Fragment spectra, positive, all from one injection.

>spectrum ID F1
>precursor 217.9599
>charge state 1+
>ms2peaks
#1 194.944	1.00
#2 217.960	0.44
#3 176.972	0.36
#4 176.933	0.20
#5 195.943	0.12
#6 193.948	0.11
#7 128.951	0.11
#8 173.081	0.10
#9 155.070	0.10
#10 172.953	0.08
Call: Reads as inorganic or metal-containing ion. Observed at 158 s.

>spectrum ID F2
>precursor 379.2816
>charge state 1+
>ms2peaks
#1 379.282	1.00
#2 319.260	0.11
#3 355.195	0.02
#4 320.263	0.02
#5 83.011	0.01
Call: The ion is C21H40NaO4+. A better scan would help confirm this. Observed at 158 s.

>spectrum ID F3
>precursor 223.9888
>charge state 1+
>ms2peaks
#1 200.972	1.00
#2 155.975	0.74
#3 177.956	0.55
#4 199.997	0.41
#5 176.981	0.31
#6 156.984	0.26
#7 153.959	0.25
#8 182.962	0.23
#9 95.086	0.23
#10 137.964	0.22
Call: Reads as inorganic or metal-containing ion. Observed at 157 s.

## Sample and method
MS platform: Q Exactive
Method: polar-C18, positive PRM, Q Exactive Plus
Run type: blank
Data set: Massive UTEP BB Pos PRM 04192019
